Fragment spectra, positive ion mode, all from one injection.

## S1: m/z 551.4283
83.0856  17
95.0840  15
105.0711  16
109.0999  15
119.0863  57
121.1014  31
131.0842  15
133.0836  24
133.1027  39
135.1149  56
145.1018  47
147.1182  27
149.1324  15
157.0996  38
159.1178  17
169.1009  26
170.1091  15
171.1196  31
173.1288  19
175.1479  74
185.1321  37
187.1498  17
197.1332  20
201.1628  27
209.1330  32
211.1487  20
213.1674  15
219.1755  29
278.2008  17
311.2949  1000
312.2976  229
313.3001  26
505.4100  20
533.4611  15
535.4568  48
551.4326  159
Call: Composition C40H55O+; not identified further. A better scan would help confirm this. Much of the strong signal is not assigned to this ion. Elutes at 8.5 min.

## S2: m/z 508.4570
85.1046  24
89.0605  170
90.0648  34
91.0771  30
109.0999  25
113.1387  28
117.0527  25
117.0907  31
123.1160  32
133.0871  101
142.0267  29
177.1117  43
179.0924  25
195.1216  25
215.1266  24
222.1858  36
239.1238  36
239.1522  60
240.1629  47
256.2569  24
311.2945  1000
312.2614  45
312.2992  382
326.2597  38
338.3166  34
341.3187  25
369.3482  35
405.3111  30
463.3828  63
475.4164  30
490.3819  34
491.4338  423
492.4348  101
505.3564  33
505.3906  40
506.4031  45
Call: Best ion formula, uncertain: C28H62NO6+. Another ion of the same compound would help confirm this. Much of the strong signal is not assigned to this ion. Elutes at 8.6 min.

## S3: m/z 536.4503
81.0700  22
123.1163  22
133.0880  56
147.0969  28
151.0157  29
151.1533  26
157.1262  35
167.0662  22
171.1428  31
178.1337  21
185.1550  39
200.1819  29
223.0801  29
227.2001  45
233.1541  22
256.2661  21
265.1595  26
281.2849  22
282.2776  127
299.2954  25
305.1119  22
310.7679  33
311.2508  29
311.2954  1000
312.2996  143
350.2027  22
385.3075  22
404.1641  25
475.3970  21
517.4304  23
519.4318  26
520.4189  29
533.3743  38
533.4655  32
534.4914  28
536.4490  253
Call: Best ion formula, uncertain: C29H62NO7+. A better scan would help confirm this. Much of the strong signal is not assigned to this ion. Elutes at 8.6 min.

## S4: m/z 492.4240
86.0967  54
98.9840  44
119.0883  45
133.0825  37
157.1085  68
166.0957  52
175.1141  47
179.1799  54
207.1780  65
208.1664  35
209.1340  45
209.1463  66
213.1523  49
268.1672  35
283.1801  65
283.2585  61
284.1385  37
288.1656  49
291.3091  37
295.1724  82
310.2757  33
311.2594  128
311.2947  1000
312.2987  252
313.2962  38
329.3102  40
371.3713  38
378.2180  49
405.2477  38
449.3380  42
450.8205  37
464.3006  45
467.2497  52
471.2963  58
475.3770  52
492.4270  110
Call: Small ions: 157.1085 C6H13N4O+, 86.0967 C5H12N+. No formula scored well. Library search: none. Elutes at 8.7 min.

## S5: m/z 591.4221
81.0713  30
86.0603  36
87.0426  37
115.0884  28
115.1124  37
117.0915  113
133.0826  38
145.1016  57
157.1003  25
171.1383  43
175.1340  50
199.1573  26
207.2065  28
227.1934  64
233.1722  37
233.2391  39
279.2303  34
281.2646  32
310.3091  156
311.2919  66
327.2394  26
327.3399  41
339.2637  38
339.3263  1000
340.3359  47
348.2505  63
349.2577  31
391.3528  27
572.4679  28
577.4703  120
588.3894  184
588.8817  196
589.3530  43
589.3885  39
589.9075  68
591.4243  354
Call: Small ions: 145.1016 C11H13+, 117.0915 C6H13O2+. No formula scored well. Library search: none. Elutes at 8.7 min.

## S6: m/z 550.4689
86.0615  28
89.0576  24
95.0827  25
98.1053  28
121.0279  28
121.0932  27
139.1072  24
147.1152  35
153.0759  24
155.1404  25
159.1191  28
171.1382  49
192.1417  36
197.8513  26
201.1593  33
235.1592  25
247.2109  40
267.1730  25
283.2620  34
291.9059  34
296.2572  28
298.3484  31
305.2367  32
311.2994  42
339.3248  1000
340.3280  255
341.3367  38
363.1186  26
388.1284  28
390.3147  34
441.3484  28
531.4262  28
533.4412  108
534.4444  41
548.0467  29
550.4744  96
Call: Ion C30H64NO7+, likely [M+NH4]+ of C30H60O7; structure open. Much of the strong signal is not assigned to this ion. Elutes at 8.7 min.

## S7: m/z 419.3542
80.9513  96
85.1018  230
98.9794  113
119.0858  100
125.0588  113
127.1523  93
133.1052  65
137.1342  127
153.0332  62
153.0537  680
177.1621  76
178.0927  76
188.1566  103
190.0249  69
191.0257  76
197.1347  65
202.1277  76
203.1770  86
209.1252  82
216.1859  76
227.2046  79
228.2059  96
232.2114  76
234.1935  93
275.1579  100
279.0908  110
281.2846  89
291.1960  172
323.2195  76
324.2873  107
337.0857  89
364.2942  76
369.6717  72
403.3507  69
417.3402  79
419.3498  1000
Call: Small ions: 119.0858 C9H11+, 85.1018 C6H13+. No formula scored well. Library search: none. Elutes at 9.0 min.

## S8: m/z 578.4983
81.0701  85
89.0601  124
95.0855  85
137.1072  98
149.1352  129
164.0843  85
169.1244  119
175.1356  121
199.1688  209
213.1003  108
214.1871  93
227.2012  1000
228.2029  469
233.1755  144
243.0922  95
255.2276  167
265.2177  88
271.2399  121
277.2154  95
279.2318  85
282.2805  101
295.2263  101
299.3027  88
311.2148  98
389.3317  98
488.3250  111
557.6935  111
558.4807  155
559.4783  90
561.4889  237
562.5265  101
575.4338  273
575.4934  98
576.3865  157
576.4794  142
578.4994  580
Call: Small ions: 137.1072 C8H13N2+, 95.0855 C7H11+, 89.0601 C4H9O2+, 81.0701 C6H9+. No formula scored well. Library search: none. Elutes at 9.1 min.

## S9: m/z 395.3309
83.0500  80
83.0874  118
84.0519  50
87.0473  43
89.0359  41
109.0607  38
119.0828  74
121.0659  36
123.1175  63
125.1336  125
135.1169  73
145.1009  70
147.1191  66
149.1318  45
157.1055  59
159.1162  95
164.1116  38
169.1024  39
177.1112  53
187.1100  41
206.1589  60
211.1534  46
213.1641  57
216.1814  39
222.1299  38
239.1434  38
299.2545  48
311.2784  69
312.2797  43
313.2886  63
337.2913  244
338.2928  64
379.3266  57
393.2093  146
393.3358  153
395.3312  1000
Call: Best ion formula, uncertain: C28H43O+. Another ion of the same compound would help confirm this. Elutes at 9.2 min.

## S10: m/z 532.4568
99.1157  12
111.0815  15
151.0944  15
166.0909  13
199.1676  48
200.1726  17
222.8306  22
227.2013  1000 <C14H27O2+>
228.2024  108
229.2231  17
237.0382  15
255.2301  24
256.2324  16
262.2518  14
266.0636  15
274.2777  19
282.2808  11
311.3078  18
332.3050  23
333.2730  10
487.3172  16
512.3505  12
516.4415  20
517.4601  14
529.3640  24
530.4733  15
Call: Best ion formula, uncertain: C30H62NO6+. A better scan would help confirm this. Estimated probability 0.81. Elutes at 9.3 min.

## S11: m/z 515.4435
89.0629  70
123.1123  29
128.1061  39
142.0167  44
165.0912  29
171.1378  44 <C10H19O2+>
195.0995  52 <C9H16NaO3+>
219.2067  36
227.2007  1000 <C14H27O2+>
228.2051  167
252.2642  34
256.2335  44
257.2694  50
277.2831  42
283.2707  26
347.7272  45
381.3046  36
384.3567  39
408.0435  40
411.2636  37
422.3777  70
431.3067  34
435.3563  28
481.3907  39
488.3654  28
495.3884  29
495.4542  29
495.5095  31
503.1049  40
512.4304  29
513.5132  73
515.4392  42 <precursor>
Call: Best ion formula, uncertain: C32H60NaO3+. Another ion of the same compound would help confirm this. Estimated probability 0.87. Elutes at 9.4 min.

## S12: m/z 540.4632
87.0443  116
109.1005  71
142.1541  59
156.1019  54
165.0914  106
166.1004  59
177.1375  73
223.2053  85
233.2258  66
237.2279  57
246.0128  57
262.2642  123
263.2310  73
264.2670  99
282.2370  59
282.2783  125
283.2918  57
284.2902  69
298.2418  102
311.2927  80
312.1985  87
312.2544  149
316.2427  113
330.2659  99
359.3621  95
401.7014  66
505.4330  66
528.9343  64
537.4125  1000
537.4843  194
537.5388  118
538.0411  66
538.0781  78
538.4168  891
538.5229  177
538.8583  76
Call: Best ion formula, uncertain: C32H62NO5+. Much of the strong signal is not assigned to this ion. Elutes at 9.4 min.

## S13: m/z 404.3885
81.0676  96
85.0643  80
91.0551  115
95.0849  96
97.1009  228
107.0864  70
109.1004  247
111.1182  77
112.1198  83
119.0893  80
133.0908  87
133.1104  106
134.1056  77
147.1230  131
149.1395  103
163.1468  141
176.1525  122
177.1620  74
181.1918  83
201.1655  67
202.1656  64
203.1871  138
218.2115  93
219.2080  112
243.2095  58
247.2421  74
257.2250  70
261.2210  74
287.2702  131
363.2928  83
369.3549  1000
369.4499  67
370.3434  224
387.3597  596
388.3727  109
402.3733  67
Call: Best ion formula, uncertain: C27H50NO+. Elutes at 9.7 min.

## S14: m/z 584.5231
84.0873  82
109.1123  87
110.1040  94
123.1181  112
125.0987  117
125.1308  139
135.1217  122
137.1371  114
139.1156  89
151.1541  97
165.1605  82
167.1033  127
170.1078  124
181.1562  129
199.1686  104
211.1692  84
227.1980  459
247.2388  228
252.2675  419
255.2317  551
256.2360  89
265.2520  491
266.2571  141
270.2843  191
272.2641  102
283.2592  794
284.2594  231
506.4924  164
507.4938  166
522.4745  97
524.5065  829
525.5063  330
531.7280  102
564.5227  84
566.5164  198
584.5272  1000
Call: Best ion formula, uncertain: C35H70NO5+. A better scan would help confirm this. Elutes at 9.7 min.

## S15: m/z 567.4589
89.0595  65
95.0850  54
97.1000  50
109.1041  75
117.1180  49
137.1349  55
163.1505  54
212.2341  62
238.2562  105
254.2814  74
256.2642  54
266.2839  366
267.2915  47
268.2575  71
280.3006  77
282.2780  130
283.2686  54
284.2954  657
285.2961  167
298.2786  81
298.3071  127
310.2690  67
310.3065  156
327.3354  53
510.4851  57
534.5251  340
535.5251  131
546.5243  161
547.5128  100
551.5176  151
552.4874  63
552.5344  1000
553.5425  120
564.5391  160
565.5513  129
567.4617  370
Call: Small ions: 95.0850 C7H11+, 89.0595 C4H9O2+. No formula scored well. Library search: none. Elutes at 9.7 min.

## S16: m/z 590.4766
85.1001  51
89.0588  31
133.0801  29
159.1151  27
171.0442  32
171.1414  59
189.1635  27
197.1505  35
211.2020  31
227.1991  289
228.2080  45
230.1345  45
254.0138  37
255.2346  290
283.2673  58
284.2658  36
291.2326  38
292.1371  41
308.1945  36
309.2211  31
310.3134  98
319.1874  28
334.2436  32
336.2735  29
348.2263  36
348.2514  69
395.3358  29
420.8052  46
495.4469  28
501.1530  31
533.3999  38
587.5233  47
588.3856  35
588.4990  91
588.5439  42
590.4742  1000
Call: Best ion formula, uncertain: C34H65NNaO5+. Another ion of the same compound would help confirm this. Elutes at 9.8 min.

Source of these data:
Organism or sample type: Homo sapiens
Acquired on: maXis impact HD
Sample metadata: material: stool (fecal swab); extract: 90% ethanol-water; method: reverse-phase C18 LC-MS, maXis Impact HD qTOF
Title: American Gut Phase 1 - Metabolomics
Accession: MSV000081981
